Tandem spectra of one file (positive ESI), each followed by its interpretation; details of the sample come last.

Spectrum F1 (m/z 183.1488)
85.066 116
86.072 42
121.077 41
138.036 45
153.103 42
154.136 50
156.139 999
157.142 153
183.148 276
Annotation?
Composition C10H19N2O+; not identified further. This scan alone may not settle the call. RT 166 s.

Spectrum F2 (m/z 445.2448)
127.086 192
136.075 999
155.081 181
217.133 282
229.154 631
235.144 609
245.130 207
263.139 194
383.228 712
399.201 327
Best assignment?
Precursor loses C2H6O to 399.201. No confident formula. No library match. RT 166 s.

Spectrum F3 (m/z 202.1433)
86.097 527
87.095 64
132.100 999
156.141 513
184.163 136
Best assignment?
Composition C10H20NO3+; not identified further. This scan alone may not settle the call. Some main peaks are unassigned, so the spectrum may be mixed. RT 167 s.

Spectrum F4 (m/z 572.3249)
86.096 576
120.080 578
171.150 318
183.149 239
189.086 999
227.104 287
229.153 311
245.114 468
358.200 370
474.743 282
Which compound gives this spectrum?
By mass alone: 86.096 C5H12N+. No confident formula. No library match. RT 171 s.

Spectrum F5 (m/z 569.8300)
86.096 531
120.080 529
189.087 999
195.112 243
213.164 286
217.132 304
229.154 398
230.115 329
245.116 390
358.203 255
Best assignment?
By mass alone: 86.096 C5H12N+. No confident formula. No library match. RT 171 s.

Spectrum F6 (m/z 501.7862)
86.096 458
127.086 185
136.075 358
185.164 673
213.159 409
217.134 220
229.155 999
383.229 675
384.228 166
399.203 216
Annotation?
By mass alone: 86.096 C5H12N+. No confident formula. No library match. RT 172 s.

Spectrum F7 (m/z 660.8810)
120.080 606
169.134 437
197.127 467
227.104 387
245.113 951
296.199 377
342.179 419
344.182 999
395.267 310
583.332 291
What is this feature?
By mass alone: 169.134 C9H17N2O+. No confident formula. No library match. RT 174 s.

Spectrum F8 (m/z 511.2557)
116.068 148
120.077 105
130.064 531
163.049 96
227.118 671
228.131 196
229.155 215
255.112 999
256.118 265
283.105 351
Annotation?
C27H35N4O6+; most likely C27H34N4O6 as [M+H]+. No structure assigned. This scan alone may not settle the call. Estimated probability 0.90. RT 181 s.
Peak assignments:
  m/z 130.064 C9H8N+
  m/z 163.049 C8H7N2O2+
  m/z 227.118 C14H15N2O+
  m/z 229.155 C11H21N2O3+
  m/z 255.112 C15H15N2O2+
  m/z 283.105 C16H15N2O3+

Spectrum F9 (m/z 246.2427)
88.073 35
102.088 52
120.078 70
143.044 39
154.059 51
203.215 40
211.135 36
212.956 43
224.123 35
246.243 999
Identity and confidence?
Ion formula probably C14H32NO2+. RT 181 s.

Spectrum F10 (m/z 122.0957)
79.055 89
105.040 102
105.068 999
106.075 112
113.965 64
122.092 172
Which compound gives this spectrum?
Composition C8H12N+; not identified further. This scan alone may not settle the call. Estimated probability 0.94. RT 187 s.
Peak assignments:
  m/z 105.068 C8H9+ (loss of NH3)

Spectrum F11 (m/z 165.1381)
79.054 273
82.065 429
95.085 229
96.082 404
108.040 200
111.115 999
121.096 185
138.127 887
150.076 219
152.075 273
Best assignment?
C10H17N2+; most likely C10H16N2 as [M+H]+. No structure assigned. RT 197 s.

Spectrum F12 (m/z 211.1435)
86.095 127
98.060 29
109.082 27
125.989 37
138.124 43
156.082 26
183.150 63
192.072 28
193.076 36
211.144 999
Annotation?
Composition C11H19N2O2+; not identified further. RT 200 s.

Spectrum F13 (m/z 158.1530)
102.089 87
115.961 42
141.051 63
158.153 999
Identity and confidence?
Composition C9H20NO+; not identified further. This scan alone may not settle the call. RT 201 s.

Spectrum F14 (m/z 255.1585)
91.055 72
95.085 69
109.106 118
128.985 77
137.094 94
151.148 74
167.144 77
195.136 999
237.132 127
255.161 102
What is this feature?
Composition C14H23O4+; not identified further. This scan alone may not settle the call. Estimated probability 0.90. RT 202 s.
Peak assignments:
  m/z 95.085 C7H11+
  m/z 151.148 C11H19+
  m/z 195.136 C12H19O2+ (loss of C2H4O2)

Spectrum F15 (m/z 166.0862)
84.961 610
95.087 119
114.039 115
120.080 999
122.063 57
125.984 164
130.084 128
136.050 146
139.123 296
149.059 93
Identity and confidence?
Tentatively Phenylalanine, NC(Cc1ccccc1)C(=O)O or a related isomer (C9H11NO2, [M+H]+). Some main peaks are unassigned, so the spectrum may be mixed. RT 210 s.

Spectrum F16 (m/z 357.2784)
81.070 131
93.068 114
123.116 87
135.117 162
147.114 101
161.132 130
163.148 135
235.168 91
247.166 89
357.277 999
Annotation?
Composition C24H37O2+; not identified further. RT 219 s.

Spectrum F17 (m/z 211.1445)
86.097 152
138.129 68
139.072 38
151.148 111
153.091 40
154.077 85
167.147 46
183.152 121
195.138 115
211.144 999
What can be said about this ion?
Tentatively Cyclo(proline-leucine), CC(C)CC1NC(=O)C2CCCN2C1=O or a related isomer (C11H18N2O2, [M+H]+). RT 220 s.

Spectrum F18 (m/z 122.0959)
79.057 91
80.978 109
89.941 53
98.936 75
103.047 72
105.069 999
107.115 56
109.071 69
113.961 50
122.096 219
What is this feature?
Composition C8H12N+; not identified further. This scan alone may not settle the call. Estimated probability 0.94. RT 234 s.
Peak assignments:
  m/z 105.069 C8H9+ (loss of NH3)
  m/z 122.096 C8H12N+ precursor

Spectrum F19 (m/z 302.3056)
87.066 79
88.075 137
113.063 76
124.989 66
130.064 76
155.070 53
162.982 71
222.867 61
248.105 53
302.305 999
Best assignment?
Ion formula probably C18H40NO2+. RT 235 s.

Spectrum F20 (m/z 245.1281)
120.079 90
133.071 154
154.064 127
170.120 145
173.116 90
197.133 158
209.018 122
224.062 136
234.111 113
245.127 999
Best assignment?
Composition C14H17N2O2+; not identified further. This scan alone may not settle the call. RT 258 s.

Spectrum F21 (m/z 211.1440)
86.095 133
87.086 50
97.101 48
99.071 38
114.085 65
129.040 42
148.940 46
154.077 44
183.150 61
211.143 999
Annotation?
Composition C11H19N2O2+; not identified further. RT 283 s.

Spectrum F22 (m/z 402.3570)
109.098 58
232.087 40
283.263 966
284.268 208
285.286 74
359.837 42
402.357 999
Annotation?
Ion formula probably C23H48NO4+. Estimated probability 0.60. RT 285 s.
Peak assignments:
  m/z 283.263 C18H35O2+
  m/z 402.357 C23H48NO4+ precursor

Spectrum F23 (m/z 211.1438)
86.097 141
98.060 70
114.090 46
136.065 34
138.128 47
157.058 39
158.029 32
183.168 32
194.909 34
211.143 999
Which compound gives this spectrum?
Tentatively Cyclo(proline-leucine), CC(C)CC1NC(=O)C2CCCN2C1=O or a related isomer (C11H18N2O2, [M+H]+). RT 306 s.

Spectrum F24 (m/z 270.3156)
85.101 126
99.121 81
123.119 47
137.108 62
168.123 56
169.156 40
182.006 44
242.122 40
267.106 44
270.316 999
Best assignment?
Composition C18H40N+; not identified further. RT 315 s.

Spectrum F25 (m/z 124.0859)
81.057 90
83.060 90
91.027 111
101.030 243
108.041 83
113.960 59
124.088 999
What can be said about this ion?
Ion formula probably C6H10N3+. This scan alone may not settle the call. RT 316 s.

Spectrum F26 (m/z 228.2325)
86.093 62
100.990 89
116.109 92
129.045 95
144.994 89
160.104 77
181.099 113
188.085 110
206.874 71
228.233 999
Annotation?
Ion formula probably C14H30NO+. This scan alone may not settle the call. RT 317 s.

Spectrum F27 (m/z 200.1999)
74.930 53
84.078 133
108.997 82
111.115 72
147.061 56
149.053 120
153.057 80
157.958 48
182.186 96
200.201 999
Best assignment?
Composition C12H26NO+; not identified further. This scan alone may not settle the call. RT 328 s.

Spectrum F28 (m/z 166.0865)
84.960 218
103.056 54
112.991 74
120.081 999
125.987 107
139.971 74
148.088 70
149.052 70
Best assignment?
[M+H]+ of C9H11NO2, probably Phenylalanine, NC(Cc1ccccc1)C(=O)O. This scan alone may not settle the call. Estimated probability 0.73. RT 336 s.
Possible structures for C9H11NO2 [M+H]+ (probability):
  Phenylalanine, NC(Cc1ccccc1)C(=O)O, p=0.73
  none of these, p=0.27

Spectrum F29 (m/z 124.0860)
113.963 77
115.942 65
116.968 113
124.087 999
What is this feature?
Ion formula probably C6H10N3+. This scan alone may not settle the call. RT 354 s.

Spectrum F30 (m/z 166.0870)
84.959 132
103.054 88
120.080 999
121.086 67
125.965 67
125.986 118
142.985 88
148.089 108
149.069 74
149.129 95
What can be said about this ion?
[M+H]+ of C9H11NO2; best candidate, uncertain: Phenylalanine, NC(Cc1ccccc1)C(=O)O. Estimated probability 0.52. RT 369 s.
Possible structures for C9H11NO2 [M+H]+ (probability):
  Phenylalanine, NC(Cc1ccccc1)C(=O)O, p=0.52
  none of these, p=0.48
Peak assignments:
  m/z 103.054 C8H7+ (loss of CH5NO2)

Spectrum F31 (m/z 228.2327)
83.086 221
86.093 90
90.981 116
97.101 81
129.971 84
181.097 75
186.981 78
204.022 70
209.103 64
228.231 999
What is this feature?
Ion formula probably C14H30NO+. RT 380 s.

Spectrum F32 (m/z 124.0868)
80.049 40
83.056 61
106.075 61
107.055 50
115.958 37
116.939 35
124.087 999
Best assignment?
C6H10N3+; most likely C6H9N3 as [M+H]+. No structure assigned. RT 399 s.

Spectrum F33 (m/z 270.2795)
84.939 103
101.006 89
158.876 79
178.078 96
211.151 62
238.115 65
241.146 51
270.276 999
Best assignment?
Composition C17H36NO+; not identified further. This scan alone may not settle the call. RT 410 s.

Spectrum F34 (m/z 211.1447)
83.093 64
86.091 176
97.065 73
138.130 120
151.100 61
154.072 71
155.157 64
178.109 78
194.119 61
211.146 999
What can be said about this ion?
By mass alone: 97.065 C6H9O+. No confident formula. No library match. RT 422 s.

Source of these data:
Organism listed for the study: Homo sapiens
Instrument: maXis
Sample: strain: Actinomyces odontolyticus F0309; medium: reinforced clostridial medium; material: culture supernatant; setting: aerobic; method: C18 reverse phase, positive ESI, maXis Impact HD; extract: SPE, 100% methanol elution
Dataset: HMP cultures full set
Keywords: bacteria, cultures, gut
